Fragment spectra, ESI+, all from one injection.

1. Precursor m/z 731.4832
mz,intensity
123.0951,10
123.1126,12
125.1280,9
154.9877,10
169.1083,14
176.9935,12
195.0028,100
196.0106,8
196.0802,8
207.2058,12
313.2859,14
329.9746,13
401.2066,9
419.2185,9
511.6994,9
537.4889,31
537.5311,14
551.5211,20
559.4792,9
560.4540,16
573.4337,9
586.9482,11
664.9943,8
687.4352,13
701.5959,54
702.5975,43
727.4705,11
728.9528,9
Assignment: Ion formula probably C37H73NaO10P+. tR 628 s.

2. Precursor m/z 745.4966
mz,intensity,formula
124.9270,6,
162.0325,8,
173.0910,7,
186.1860,6,
195.0023,100,C3H9NaO6P+
195.0530,6,
234.2277,6,
299.2576,6,C18H35O3+
307.1868,6,C16H28NaO4+
320.2559,6,
346.0145,9,
373.1860,6,
433.3353,6,
447.2509,9,
463.2835,7,
469.2126,7,
479.0108,8,
549.4874,9,
552.5061,14,
575.9942,7,
605.4341,6,
702.9818,7,
742.0900,6,
742.4452,6,
742.5134,10,
742.9834,8,
743.5064,8,
745.4856,8,
Assignment: Ion formula probably C38H75NaO10P+. Confidence 0.66. tR 618 s.

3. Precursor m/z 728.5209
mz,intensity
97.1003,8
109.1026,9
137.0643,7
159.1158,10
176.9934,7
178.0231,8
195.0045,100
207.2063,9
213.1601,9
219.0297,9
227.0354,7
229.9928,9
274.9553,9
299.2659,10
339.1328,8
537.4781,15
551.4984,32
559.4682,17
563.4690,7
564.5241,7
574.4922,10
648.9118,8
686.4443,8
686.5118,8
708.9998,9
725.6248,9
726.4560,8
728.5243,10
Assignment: Small ions: 97.1003 C7H13+. tR 620 s.

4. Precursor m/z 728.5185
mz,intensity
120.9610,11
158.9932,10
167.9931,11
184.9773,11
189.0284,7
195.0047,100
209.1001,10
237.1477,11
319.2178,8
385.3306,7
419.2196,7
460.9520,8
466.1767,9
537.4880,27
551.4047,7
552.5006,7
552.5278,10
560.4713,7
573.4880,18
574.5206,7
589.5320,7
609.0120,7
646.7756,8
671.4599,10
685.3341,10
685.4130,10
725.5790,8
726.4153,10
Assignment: Tentative formulas, best first: C38H76NNaO8P+ (67% of fragment height); C40H75NO8P+ (67% of fragment height). tR 638 s.

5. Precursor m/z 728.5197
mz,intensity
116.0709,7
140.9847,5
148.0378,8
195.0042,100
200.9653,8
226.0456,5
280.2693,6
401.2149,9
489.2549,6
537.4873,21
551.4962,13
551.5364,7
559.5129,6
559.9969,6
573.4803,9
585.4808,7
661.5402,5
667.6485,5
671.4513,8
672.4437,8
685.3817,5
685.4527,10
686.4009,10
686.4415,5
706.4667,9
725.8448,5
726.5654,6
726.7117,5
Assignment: Small ions: 116.0709 C5H10NO2+. Tentative formulas, best first: C40H75NO8P+ (66% of fragment height); C38H76NNaO8P+ (70% of fragment height). tR 643 s.

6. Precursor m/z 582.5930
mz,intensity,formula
115.9694,8,
136.0760,5,C8H10NO+
191.0274,4,
254.2496,7,C16H32NO+
281.2912,14,
282.2793,100,C18H36NO+
283.2900,26,
288.0726,2,
299.3097,33,
300.3016,9,C17H38N3O+
301.3222,4,
309.1349,4,
316.3085,6,
327.3519,4,
342.0212,4,
380.4092,4,
515.2614,5,
537.4969,4,
537.5490,8,
538.5246,3,
539.5341,5,
541.1144,5,
579.2213,3,
579.6428,3,
579.8824,6,
Assignment: Tentatively N-[2-(hexadecanoylamino)ethyl]octadecanamide, CCCCCCCCCCCCCCCCCC(=O)NCCNC(=O)CCCCCCCCCCCCCCC or a related isomer (C36H72N2O2, [M+NH4]+). This scan alone may not settle the call. Confidence 0.67. tR 628 s.
Chance of each structure for C36H72N2O2 [M+NH4]+: 0.67 N-[2-(hexadecanoylamino)ethyl]octadecanamide, CCCCCCCCCCCCCCCCCC(=O)NCCNC(=O)CCCCCCCCCCCCCCC | 0.33 other

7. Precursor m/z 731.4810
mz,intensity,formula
164.0037,5,
195.0058,100,
237.1156,4,
240.2419,5,
250.9516,4,
299.2524,5,
302.0914,5,
401.1976,6,
445.3962,4,
537.4861,18,
538.4686,5,
538.5112,10,
538.8581,4,
551.4213,5,C31H61NaO4P+
551.5088,5,
552.5001,4,
559.4656,8,
574.4905,4,
578.9675,4,
585.3590,5,
688.3533,4,
701.5730,12,
702.5910,8,
706.1174,6,
707.4841,5,
727.9685,6,
729.6618,6,
731.4844,11,C37H73NaO10P+ (precursor)
Assignment: Ion formula probably C37H73NaO10P+. tR 658 s.

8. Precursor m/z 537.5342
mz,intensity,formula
133.1006,3,
211.0454,1,
249.1575,4,
254.2423,3,
271.2686,2,
281.2975,14,
281.9458,2,
282.2780,100,C18H36NO+
283.2840,21,
284.2950,2,
299.0604,1,
299.3042,9,C18H39N2O+
300.9991,2,
311.3138,2,
336.7979,3,
354.1775,2,
363.7881,3,
380.7915,2,
386.0040,3,
401.2410,1,
462.1411,2,
534.4835,2,
Assignment: C34H69N2O2+; most likely C34H68N2O2 as [M+H]+. No structure assigned. This scan alone may not settle the call. Confidence 0.76. tR 626 s.
Chance of each structure for C34H68N2O2 [M+H]+: 0.30 N-[2-(hexadecanoylamino)ethyl]hexadecanamide, CCCCCCCCCCCCCCCC(=O)NCCNC(=O)CCCCCCCCCCCCCCC | 0.03 2-hexyl-N-[2-(2-hexyldecanoylamino)ethyl]decanamide, CCCCCCCCC(CCCCCC)C(=O)NCCNC(=O)C(CCCCCC)CCCCCCCC | 0.67 other

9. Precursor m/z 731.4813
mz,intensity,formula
95.0867,19,C7H11+
109.1047,17,
120.9668,10,
123.1206,5,
155.1806,5,C11H23+
159.0852,5,
177.0046,6,
195.0037,100,
299.2691,5,
332.0447,4,
337.1682,5,
345.2133,5,C16H35NaO4P+
393.0081,6,
401.1957,4,
444.3250,5,
460.9947,5,
475.2596,5,
528.3331,4,
537.4697,6,
537.5045,7,
551.4984,10,
597.0270,7,
671.4581,8,C35H69NaO8P+ (C2H4O2 lost)
701.5815,14,
702.5869,6,
706.4842,7,
727.5099,9,
731.4766,15,C37H73NaO10P+ (precursor)
Assignment: Ion formula probably C37H73NaO10P+. tR 654 s.

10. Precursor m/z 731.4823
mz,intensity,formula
109.1048,7,
121.9716,6,
149.1314,6,C11H17+
173.0215,6,
176.9926,13,C3H7NaO5P+
178.0256,6,
195.0034,100,
196.0090,16,
196.9841,8,
207.2135,7,
217.0977,6,
251.2380,5,C17H31O+
299.2660,11,
417.2165,7,
419.2213,9,
496.8653,5,
508.2802,6,
537.4862,15,
538.4838,9,
545.5283,6,C35H70NaO2+
551.4899,8,
551.5419,6,C36H71O3+
573.4858,9,C35H66NaO4+
575.4854,7,C33H67O7+
701.5721,11,
702.5788,11,
727.4678,14,
729.6112,5,
Assignment: Ion formula probably C37H73NaO10P+. tR 659 s.

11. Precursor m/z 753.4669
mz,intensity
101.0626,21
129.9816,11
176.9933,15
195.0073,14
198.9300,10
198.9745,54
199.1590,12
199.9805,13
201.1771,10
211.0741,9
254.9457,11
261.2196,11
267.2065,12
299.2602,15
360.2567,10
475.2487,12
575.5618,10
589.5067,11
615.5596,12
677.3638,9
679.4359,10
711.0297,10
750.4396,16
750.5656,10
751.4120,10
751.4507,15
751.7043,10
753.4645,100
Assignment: Ion formula probably C39H71NaO10P+. tR 636 s.

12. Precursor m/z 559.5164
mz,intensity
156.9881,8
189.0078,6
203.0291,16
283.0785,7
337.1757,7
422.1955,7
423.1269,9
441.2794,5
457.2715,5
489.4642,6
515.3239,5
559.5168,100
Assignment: Ion formula probably C34H68N2NaO2+. Another ion of the same compound would help confirm this. tR 625 s.

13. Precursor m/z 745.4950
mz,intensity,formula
177.1419,12,
195.0029,100,C3H9NaO6P+
245.2140,9,
325.2039,7,
397.3888,11,
408.1934,11,
415.2339,12,
421.1621,7,C16H31NaO9P+
449.1972,9,
461.2196,9,
475.2396,7,C21H41NaO8P+
493.1060,8,
501.7043,10,
524.4888,11,
551.4970,25,
554.5071,7,
559.4969,10,
571.4769,6,
588.0652,8,
603.5352,9,C37H72NaO4+
604.2667,7,
610.7731,10,
628.9495,10,
656.6069,6,
741.4546,10,
741.5596,9,
742.5963,6,
743.3937,7,
Assignment: Ion formula probably C38H75NaO10P+. tR 619 s.

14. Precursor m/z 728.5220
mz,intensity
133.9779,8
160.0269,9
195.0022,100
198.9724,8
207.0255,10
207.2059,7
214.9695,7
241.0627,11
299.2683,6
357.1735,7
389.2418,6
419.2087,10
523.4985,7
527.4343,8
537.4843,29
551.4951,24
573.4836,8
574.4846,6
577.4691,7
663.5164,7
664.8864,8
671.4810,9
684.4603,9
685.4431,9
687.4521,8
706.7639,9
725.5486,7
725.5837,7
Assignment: Tentative formulas, best first: C38H76NNaO8P+ (71% of fragment height). tR 650 s.

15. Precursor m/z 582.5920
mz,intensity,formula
120.9259,3,
146.1128,6,
183.1237,4,
206.9120,4,
214.1500,5,
257.7298,4,
281.2953,31,C18H37N2+
282.2782,100,C18H36NO+
283.2841,23,
284.2825,8,
299.3041,40,C18H39N2O+
300.3062,3,
301.0865,2,
326.9666,2,
327.1277,6,
393.9340,5,
400.1235,2,
455.9862,5,
474.3534,2,
505.1780,4,
537.5470,4,
538.5321,4,
543.5208,3,
548.4804,3,
563.5042,3,
Assignment: Tentatively N-[2-(hexadecanoylamino)ethyl]octadecanamide, CCCCCCCCCCCCCCCCCC(=O)NCCNC(=O)CCCCCCCCCCCCCCC or a related isomer (C36H72N2O2, [M+NH4]+). Confidence 0.68. tR 628 s.
Chance of each structure for C36H72N2O2 [M+NH4]+: 0.68 N-[2-(hexadecanoylamino)ethyl]octadecanamide, CCCCCCCCCCCCCCCCCC(=O)NCCNC(=O)CCCCCCCCCCCCCCC | 0.32 other

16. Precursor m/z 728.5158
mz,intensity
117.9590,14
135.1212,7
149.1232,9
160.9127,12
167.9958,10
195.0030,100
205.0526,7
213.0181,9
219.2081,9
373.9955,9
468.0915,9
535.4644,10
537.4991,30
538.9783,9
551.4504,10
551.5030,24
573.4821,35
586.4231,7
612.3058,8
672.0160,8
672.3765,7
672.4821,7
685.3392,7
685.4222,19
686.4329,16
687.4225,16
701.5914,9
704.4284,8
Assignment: Tentative formulas, best first: C38H76NNaO8P+ (61% of fragment height). tR 630 s.

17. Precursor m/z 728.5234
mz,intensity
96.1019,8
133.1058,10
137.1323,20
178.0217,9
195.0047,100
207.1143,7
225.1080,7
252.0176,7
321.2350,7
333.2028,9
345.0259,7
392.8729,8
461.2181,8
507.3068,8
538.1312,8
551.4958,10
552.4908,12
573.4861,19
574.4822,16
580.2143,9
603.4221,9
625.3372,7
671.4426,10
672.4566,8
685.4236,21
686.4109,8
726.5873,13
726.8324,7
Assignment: Precursor loses C6H8O6 to 552.4908. Small ions: 137.1323 C10H17+. tR 640 s.

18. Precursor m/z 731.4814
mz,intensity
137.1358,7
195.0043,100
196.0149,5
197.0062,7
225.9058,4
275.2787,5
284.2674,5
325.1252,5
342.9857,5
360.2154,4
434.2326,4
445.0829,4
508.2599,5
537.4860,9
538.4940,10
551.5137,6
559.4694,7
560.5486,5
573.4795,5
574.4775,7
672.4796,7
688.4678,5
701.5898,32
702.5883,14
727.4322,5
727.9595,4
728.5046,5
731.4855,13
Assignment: Ion formula probably C37H73NaO10P+. tR 627 s.

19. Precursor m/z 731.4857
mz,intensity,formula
95.0880,11,
115.9646,15,
120.9710,13,
178.0265,10,
195.0054,100,
239.2076,10,
239.2361,10,C16H31O+
379.1561,9,
386.9754,9,
447.1939,9,
462.9877,9,
507.2650,9,C22H45NaO9P+
508.2838,10,
513.1303,11,
537.4988,12,
538.5016,18,
551.5153,21,
560.4814,15,
573.4865,14,C35H66NaO4+
662.0219,12,
671.4606,12,C35H69NaO8P+ (C2H4O2 lost)
672.4359,15,
701.5777,32,
702.6016,12,
705.8210,14,
706.1533,13,
728.9738,10,
731.4814,26,C37H73NaO10P+ (precursor)
Assignment: Ion formula probably C37H73NaO10P+. tR 655 s.

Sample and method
MS platform: maXis
Method: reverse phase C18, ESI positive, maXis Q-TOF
Run type: blank
Dataset: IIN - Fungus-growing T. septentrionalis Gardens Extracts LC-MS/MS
